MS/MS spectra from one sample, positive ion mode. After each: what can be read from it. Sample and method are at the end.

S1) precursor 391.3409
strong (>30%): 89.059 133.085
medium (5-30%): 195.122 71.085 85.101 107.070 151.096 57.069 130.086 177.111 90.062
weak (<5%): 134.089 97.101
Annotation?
[M+H]+ of C22H46O5; a weak lead is 2-[2-[2-(2-tetradecoxyethoxy)ethoxy]ethoxy]ethanol, CCCCCCCCCCCCCCOCCOCCOCCOCCO or something close to it. (p = 0.64). RT = 10.8 min.
Candidates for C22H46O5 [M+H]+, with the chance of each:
  2-[2-[2-(2-tetradecoxyethoxy)ethoxy]ethoxy]ethanol, CCCCCCCCCCCCCCOCCOCCOCCOCCO: 0.64
  none of these: 0.36

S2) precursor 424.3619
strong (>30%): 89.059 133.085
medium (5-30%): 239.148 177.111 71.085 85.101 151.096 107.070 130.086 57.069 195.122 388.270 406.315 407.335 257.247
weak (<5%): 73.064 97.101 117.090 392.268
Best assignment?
[M+NH4]+ of C22H46O6; probably Laureth-5, CCCCCCCCCCCCOCCOCCOCCOCCOCCO or a near isomer. (p = 0.71). RT = 11.0 min.
Candidates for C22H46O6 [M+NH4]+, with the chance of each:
  Laureth-5, CCCCCCCCCCCCOCCOCCOCCOCCOCCO: 0.71
  none of these: 0.29

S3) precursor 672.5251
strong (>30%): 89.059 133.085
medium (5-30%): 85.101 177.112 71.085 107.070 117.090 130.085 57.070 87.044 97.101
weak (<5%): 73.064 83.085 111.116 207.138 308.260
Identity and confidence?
[M+NH4]+ of C34H70O11; a weak lead is CCCCCCCCCCCCCCOCCOCCOCCOCCOCCOCCOCCOCCOCCOCCO or something close to it. (p = 0.58). RT = 10.7 min.
Candidates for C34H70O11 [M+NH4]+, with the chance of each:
  CCCCCCCCCCCCCCOCCOCCOCCOCCOCCOCCOCCOCCOCCOCCO: 0.58
  none of these: 0.42

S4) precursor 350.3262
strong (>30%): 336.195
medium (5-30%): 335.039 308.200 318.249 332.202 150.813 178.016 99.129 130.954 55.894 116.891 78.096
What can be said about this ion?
Best ion formula, uncertain: C19H44NO4+. Another ion of the same compound would help confirm this. RT = 10.6 min

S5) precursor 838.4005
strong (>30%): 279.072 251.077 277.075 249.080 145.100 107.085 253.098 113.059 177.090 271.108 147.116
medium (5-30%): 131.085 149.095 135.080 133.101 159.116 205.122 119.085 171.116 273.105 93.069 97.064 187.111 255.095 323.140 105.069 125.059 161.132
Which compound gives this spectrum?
By mass alone: 145.100 C11H13+, 113.059 C6H9O2+, 107.085 C8H11+. Formula: undetermined. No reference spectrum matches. RT = 10.7 min

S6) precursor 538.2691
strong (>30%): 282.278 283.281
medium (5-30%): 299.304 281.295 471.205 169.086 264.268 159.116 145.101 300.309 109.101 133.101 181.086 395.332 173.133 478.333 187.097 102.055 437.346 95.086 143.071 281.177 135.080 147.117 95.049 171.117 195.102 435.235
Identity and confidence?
By mass alone: 169.086 C9H13O3+, 159.116 C12H15+, 145.101 C11H13+. Formula: undetermined. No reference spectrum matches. RT = 10.6 min

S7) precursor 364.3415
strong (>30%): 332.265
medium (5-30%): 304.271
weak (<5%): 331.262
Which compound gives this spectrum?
Best ion formula, uncertain: C20H46NO4+. This scan alone may not settle the call. RT = 10.9 min

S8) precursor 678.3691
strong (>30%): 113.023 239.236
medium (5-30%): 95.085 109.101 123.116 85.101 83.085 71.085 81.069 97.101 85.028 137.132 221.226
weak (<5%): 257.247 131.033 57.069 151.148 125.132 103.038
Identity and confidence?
Best ion formula, uncertain: C32H56NO14+. (p = 0.51). RT = 11.0 min

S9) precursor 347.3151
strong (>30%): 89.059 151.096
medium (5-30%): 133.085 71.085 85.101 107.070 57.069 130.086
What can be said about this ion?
[M+H]+ of C20H42O4; probably 2-[2-(2-tetradecoxyethoxy)ethoxy]ethanol, CCCCCCCCCCCCCCOCCOCCOCCO or a near isomer. (p = 0.71). RT = 10.8 min.
Candidates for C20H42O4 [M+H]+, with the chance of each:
  2-[2-(2-tetradecoxyethoxy)ethoxy]ethanol, CCCCCCCCCCCCCCOCCOCCOCCO: 0.71
  none of these: 0.29

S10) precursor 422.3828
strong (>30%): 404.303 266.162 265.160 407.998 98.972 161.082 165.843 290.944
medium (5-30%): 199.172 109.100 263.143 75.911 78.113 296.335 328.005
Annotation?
Best ion formula, uncertain: C23H52NO5+. Another ion of the same compound would help confirm this. RT = 11.1 min

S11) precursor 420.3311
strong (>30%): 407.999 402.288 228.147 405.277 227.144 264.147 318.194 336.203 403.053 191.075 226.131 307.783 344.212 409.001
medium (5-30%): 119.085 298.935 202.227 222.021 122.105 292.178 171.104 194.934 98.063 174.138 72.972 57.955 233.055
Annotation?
Ion formula C22H46NO6+; adduct and structure open. This scan alone may not settle the call. RT = 10.7 min

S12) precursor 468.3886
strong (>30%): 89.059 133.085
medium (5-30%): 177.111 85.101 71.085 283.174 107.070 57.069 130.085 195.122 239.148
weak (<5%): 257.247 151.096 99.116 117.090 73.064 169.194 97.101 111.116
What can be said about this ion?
C24H54NO7+; most likely C24H50O7 as [M+NH4]+. No structure assigned. (p = 0.81). RT = 11.1 min.
Candidates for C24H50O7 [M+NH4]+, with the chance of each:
  Hexaethylene glycol monododecyl ether, CCCCCCCCCCCCOCCOCCOCCOCCOCCOCCO: 0.33
  CCCCCCCCCCC(C)OCCOCCOCCOCCOCCOCCO (in silico): 0.05
  none of these: 0.62

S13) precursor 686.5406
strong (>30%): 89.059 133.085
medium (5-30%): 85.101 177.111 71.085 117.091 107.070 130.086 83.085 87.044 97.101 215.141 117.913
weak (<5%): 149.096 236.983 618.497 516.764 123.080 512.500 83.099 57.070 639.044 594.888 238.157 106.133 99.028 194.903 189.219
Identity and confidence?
[M+NH4]+ of C35H72O11; a weak lead is CCCCCCCCCCCCCCCOCCOCCOCCOCCOCCOCCOCCOCCOCCOCCO or something close to it. (p = 0.52). RT = 11.0 min.
Candidates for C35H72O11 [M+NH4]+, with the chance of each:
  CCCCCCCCCCCCCCCOCCOCCOCCOCCOCCOCCOCCOCCOCCOCCO: 0.40
  none of these: 0.60

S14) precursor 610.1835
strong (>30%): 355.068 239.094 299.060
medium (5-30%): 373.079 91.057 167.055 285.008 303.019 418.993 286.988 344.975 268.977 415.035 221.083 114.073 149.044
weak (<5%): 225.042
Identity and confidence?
Likely siloxane background ion. (p = 0.95). RT = 11.3 min

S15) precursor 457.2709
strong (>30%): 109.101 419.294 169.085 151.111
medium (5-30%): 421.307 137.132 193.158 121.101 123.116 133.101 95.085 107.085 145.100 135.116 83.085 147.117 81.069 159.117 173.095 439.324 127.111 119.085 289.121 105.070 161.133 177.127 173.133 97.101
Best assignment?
By mass alone: 169.085 C9H13O3+, 151.111 C10H15O+, 109.101 C8H13+. Formula: undetermined. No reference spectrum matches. RT = 10.7 min

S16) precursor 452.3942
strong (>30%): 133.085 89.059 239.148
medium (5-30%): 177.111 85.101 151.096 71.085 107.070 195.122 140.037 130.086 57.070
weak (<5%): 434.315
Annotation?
[M+NH4]+ of C24H50O6; a weak lead is CCCCCCCCCCCCCCOCCOCCOCCOCCOCCO or something close to it. Class: Organooxygen compounds. (p = 0.64). RT = 10.8 min.
Candidates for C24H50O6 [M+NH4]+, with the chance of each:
  CCCCCCCCCCCCCCOCCOCCOCCOCCOCCO: 0.64
  none of these: 0.36

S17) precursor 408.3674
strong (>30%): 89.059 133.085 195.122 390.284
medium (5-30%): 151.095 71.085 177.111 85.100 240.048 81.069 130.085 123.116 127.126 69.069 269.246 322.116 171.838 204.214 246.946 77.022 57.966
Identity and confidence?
[M+NH4]+ of C22H46O5; a weak lead is 2-[2-[2-(2-tetradecoxyethoxy)ethoxy]ethoxy]ethanol, CCCCCCCCCCCCCCOCCOCCOCCOCCO or something close to it. Class: Organooxygen compounds. (p = 0.60). RT = 10.8 min.
Candidates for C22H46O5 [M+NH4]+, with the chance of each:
  2-[2-[2-(2-tetradecoxyethoxy)ethoxy]ethoxy]ethanol, CCCCCCCCCCCCCCOCCOCCOCCOCCO: 0.60
  none of these: 0.40

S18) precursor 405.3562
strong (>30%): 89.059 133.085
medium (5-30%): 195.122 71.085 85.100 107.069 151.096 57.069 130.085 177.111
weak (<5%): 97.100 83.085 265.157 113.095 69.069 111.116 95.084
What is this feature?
[M+H]+ of C23H48O5; a weak lead is 2-[2-[2-(2-pentadecoxyethoxy)ethoxy]ethoxy]ethanol, CCCCCCCCCCCCCCCOCCOCCOCCOCCO or something close to it. (p = 0.68). RT = 11.1 min.
Candidates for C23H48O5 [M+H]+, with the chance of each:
  2-[2-[2-(2-pentadecoxyethoxy)ethoxy]ethoxy]ethanol, CCCCCCCCCCCCCCCOCCOCCOCCOCCO: 0.68
  none of these: 0.32

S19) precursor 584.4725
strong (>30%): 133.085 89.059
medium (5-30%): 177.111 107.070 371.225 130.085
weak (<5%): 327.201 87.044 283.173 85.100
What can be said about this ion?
[M+NH4]+ of C30H62O9; a weak lead is CCCCCCCCCCCCCCOCCOCCOCCOCCOCCOCCOCCOCCO or something close to it. Class: Organooxygen compounds. (p = 0.59). RT = 10.7 min.
Candidates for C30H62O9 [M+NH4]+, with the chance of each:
  CCCCCCCCCCCCCCOCCOCCOCCOCCOCCOCCOCCOCCO: 0.59
  none of these: 0.41

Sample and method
Source given for the study: environmental samples
Instrument: LTQ Orbitrap Elite
Extract: PPL solid-phase extraction
Setting: coastal pier, diel sampling
Material: seawater dissolved organic matter
Method: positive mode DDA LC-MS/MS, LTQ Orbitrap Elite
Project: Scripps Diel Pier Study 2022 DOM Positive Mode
